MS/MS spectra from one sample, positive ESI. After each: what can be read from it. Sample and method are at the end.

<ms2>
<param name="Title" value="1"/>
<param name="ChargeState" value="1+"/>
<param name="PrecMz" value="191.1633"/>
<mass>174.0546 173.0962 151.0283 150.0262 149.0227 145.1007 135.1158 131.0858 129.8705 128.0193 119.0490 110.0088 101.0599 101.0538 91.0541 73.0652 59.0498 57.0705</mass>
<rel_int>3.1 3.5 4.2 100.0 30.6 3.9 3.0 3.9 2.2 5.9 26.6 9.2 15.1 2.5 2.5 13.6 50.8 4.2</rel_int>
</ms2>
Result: Best ion formula, uncertain: C10H23O3+. Much of the strong signal is not assigned to this ion. Eluted at 8.8 min.

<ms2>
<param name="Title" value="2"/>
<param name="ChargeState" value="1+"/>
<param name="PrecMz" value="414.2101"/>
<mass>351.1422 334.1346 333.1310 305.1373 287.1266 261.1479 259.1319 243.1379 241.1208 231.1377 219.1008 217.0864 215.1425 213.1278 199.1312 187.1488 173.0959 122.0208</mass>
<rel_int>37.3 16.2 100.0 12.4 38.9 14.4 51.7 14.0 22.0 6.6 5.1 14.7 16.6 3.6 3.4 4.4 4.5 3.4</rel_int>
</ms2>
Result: Ion C20H32NO8+, likely [M+NH4]+ of C20H28O8; structure open. Eluted at 8.7 min.

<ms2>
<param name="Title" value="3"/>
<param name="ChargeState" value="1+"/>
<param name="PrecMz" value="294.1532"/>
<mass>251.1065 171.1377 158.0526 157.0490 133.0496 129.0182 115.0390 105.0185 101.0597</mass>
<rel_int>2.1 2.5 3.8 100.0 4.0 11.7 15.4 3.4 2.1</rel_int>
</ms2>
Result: [M+NH4]+ of C12H20O7, probably Triethyl citrate, CCOC(=O)CC(O)(CC(=O)OCC)C(=O)OCC. Eluted at 8.6 min.
Peak assignments: 157.0490 C7H9O4+; 133.0496 C5H9O4+; 129.0182 C5H5O4+; 115.0390 C5H7O3+
Chance of each structure for C12H20O7 [M+NH4]+: Triethyl citrate, CCOC(=O)CC(O)(CC(=O)OCC)C(=O)OCC, p=88%; something else, p=12%

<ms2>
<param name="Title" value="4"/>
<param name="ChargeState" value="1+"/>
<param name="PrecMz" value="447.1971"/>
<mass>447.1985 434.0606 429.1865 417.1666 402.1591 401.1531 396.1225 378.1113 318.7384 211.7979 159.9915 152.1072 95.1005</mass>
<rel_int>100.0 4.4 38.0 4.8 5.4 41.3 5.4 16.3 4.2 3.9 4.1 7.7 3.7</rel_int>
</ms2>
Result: Best ion formula, uncertain: C22H32NaO8+. Eluted at 8.8 min.

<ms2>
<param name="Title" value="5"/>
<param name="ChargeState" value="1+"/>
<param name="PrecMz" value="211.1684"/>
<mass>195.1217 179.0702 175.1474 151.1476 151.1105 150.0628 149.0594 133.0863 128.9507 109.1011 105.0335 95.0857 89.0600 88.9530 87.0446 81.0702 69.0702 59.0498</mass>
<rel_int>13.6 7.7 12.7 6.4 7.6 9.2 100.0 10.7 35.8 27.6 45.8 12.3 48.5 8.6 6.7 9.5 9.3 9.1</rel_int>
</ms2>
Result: Ion C13H23O2+, likely [M+H]+ of C13H22O2; structure open. Eluted at 8.8 min.

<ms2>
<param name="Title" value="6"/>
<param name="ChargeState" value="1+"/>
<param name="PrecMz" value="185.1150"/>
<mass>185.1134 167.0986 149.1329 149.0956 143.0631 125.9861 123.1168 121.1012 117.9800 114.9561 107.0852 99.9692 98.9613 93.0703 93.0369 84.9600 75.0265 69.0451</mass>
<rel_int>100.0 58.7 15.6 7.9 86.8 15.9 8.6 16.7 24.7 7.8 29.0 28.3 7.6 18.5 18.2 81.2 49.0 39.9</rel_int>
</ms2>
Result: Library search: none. No formula scored well. Small ions: 107.0852 C8H11+. Eluted at 8.8 min.

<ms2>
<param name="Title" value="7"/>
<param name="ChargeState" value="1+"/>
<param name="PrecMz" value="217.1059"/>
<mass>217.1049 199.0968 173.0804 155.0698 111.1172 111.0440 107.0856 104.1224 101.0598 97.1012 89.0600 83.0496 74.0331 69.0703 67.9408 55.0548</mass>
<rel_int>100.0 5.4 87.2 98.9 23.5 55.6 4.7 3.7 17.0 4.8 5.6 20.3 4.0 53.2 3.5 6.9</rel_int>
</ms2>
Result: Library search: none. Formula candidates: C10H17O5+ 0.88. Top candidate: [M+H]+ of C10H16O5. Assuming C10H17O5+: main product ions: 199.0968 C10H15O4+, 173.0804 C8H13O4+, 155.0698 C8H11O3+, 111.1172 C8H15+, 111.0440 C6H7O2+, 107.0856 C8H11+, 101.0598 C5H9O2+, 97.1012 C7H13+, 89.0600 C4H9O2+, 83.0496 C5H7O+, 69.0703 C5H9+, 55.0548 C4H7+. Eluted at 8.9 min.

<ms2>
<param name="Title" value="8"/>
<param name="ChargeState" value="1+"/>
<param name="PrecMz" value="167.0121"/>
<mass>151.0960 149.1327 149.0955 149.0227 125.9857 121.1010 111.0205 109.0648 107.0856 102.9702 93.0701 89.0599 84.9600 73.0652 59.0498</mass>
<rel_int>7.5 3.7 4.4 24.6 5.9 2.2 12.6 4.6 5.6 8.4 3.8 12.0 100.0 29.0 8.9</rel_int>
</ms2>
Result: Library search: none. No formula scored well. Eluted at 8.7 min.

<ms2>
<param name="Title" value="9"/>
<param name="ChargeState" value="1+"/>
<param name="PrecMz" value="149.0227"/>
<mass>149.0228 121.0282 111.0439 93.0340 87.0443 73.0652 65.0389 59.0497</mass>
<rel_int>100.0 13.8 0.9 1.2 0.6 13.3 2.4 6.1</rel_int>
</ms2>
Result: Composition C8H5O3+; not identified further. May be an in-source fragment. Eluted at 8.8 min.

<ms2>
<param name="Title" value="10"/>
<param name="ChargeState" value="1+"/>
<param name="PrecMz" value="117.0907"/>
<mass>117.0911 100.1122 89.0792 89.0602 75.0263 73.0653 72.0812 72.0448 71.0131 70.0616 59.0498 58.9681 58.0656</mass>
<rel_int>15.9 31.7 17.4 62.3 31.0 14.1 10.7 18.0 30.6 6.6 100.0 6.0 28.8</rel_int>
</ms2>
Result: Best ion formula, uncertain: C6H13O2+. May be an in-source fragment. Eluted at 8.6 min.
Peak assignments: 117.0911 C6H13O2+ (precursor); 89.0602 C4H9O2+; 73.0653 C4H9O+; 59.0498 C3H7O+

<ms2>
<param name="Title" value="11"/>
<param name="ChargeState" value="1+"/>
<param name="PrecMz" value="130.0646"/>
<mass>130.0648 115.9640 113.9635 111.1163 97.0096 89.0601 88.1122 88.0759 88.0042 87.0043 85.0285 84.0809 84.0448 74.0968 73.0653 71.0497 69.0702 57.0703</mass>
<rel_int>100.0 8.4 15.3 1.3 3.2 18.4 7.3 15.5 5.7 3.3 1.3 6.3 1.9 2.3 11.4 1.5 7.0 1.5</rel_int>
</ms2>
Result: Best ion formula, uncertain: C9H8N+. The call may need more than this one scan. Eluted at 8.7 min.

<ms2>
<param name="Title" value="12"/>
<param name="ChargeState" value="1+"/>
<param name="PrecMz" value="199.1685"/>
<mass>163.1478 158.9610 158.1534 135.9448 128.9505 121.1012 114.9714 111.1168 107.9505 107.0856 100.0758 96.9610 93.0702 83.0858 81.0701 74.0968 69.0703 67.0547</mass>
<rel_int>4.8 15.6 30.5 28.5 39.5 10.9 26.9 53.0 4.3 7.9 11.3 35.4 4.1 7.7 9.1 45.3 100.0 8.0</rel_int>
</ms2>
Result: Ion C12H23O2+, likely [M+H]+ of C12H22O2; structure open. Much of the strong signal is not assigned to this ion. Eluted at 8.9 min.

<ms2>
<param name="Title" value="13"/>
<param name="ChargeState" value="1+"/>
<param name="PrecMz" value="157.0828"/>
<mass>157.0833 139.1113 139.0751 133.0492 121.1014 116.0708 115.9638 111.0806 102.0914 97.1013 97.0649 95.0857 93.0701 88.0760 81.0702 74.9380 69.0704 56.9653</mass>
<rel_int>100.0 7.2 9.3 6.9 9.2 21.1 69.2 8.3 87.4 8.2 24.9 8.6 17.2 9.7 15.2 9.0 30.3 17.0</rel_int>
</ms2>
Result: Best ion formula, uncertain: C6H14NaO3+. Much of the strong signal is not assigned to this ion. Eluted at 8.8 min.

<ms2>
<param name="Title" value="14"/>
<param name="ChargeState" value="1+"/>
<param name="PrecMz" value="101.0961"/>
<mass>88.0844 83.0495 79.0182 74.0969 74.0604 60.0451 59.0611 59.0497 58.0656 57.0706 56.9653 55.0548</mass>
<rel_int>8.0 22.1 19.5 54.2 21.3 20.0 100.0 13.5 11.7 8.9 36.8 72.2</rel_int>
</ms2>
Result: Ion C6H13O+, likely [M+H]+ of C6H12O; structure open. Much of the strong signal is not assigned to this ion. Eluted at 8.7 min.

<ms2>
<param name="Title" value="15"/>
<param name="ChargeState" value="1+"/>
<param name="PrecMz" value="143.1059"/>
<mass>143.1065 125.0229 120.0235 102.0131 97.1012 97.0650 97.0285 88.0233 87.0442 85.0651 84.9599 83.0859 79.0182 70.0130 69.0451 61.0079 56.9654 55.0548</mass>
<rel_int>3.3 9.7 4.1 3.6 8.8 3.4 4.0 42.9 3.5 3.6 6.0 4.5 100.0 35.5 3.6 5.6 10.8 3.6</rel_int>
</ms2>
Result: Ion C8H15O2+, likely [M+H]+ of C8H14O2; structure open. Much of the strong signal is not assigned to this ion. Eluted at 8.7 min.

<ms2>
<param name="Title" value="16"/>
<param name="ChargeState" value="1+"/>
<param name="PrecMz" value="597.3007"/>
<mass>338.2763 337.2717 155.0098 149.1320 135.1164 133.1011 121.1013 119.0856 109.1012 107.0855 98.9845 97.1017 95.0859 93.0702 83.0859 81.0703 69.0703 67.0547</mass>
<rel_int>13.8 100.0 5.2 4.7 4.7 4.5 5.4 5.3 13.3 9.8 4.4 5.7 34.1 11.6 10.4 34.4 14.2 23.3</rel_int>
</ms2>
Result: Composition C27H50O12P+; not identified further. Class: Glycerophospholipids. Eluted at 8.8 min.
Peak assignments: 155.0098 C3H8O5P+; 149.1320 C11H17+; 135.1164 C10H15+; 133.1011 C10H13+; 121.1013 C9H13+; 119.0856 C9H11+; 109.1012 C8H13+; 107.0855 C8H11+; 98.9845 H4O4P+; 97.1017 C7H13+; 95.0859 C7H11+; 93.0702 C7H9+; 83.0859 C6H11+; 81.0703 C6H9+; 69.0703 C5H9+; 67.0547 C5H7+

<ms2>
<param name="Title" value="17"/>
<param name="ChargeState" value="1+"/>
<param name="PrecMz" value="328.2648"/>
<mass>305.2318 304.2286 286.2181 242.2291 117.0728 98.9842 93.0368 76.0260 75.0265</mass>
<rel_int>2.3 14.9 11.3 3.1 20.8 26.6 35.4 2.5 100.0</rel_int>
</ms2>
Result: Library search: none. Formula candidates: C19H38NOS+ 0.26. Losses from the precursor: C3H6 to 286.2181. Eluted at 8.8 min.

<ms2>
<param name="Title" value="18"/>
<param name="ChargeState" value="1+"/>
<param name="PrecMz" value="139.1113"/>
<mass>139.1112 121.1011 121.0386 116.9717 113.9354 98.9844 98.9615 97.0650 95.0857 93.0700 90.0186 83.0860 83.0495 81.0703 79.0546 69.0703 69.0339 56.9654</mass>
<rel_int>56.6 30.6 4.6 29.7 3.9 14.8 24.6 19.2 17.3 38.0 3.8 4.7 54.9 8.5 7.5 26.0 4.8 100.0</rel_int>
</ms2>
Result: Composition C9H15O+; not identified further. Eluted at 8.7 min.
Peak assignments: 139.1112 C9H15O+ (precursor); 121.1011 C9H13+; 97.0650 C6H9O+; 95.0857 C7H11+; 93.0700 C7H9+; 83.0860 C6H11+; 83.0495 C5H7O+; 81.0703 C6H9+; 79.0546 C6H7+; 69.0703 C5H9+; 69.0339 C4H5O+

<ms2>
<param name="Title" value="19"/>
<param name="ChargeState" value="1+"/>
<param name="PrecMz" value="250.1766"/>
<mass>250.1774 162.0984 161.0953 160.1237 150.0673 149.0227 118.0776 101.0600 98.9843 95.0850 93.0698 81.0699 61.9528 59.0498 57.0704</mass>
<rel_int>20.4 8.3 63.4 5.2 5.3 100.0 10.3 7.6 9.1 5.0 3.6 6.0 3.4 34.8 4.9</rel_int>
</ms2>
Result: Composition C13H25NNaO2+; not identified further. Another ion of the same compound would help confirm this. Much of the strong signal is not assigned to this ion. Eluted at 8.8 min.

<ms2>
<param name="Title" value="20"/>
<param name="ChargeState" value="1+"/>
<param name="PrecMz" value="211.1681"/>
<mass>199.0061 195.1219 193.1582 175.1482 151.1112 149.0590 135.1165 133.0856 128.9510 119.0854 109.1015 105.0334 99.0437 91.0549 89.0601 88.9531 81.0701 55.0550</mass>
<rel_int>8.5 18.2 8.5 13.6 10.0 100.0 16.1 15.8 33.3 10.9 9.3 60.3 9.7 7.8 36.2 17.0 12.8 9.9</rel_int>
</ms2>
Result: Ion C13H23O2+, likely [M+H]+ of C13H22O2; structure open. Much of the strong signal is not assigned to this ion. Eluted at 8.6 min.

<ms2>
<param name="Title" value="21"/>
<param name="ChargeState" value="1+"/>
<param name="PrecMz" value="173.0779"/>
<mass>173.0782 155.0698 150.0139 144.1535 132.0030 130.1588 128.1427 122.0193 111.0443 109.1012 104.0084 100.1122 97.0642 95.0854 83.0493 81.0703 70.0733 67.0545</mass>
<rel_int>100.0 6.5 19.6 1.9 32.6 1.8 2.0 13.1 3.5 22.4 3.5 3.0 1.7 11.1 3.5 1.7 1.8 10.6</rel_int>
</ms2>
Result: Best ion formula, uncertain: C6H14NaO4+. The call may need more than this one scan. Eluted at 8.7 min.

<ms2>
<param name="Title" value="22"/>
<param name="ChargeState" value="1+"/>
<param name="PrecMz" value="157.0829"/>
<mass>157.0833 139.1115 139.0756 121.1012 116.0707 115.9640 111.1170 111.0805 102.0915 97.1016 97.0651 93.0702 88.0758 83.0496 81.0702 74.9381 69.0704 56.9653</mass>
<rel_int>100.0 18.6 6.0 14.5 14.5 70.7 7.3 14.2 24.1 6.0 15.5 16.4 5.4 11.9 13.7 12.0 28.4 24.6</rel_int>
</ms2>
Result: Composition C6H14NaO3+; not identified further. Another ion of the same compound would help confirm this. Much of the strong signal is not assigned to this ion. Eluted at 8.7 min.

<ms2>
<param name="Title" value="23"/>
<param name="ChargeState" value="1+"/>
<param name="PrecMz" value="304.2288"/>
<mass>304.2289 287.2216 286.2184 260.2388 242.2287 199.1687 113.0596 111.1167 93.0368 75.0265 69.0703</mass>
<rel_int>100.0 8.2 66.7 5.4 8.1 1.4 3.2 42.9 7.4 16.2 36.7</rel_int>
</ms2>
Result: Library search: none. No formula scored well. Losses from the precursor: H2O to 286.2184. Small ions: 111.1167 C8H15+, 69.0703 C5H9+. Eluted at 8.8 min.

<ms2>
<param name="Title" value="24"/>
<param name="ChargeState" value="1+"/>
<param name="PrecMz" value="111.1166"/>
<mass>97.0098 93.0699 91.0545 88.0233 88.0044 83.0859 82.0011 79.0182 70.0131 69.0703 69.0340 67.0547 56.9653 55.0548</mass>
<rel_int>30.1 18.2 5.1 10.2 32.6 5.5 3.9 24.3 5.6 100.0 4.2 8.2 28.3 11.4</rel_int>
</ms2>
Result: Composition C8H15+; not identified further. This scan alone may not settle the call. Eluted at 8.8 min.

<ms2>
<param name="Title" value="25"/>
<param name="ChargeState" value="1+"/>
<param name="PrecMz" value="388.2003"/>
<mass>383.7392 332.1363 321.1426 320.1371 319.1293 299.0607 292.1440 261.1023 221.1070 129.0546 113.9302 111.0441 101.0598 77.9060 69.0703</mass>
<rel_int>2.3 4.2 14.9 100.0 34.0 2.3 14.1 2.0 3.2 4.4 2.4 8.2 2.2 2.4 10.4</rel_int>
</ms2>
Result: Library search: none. No formula scored well. Small ions: 111.0441 C6H7O2+, 69.0703 C5H9+. Eluted at 8.6 min.

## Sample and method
Organisms in the study include: Bacteria, Fungi
Acquired on: Q Exactive Plus
Preparation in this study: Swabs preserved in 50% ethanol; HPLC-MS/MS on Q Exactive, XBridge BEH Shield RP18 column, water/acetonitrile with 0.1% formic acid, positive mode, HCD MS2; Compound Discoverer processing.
Material: building material coupon swab
Setting: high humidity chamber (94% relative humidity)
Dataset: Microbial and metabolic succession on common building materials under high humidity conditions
Tags: metabolomics, built environment
Accession: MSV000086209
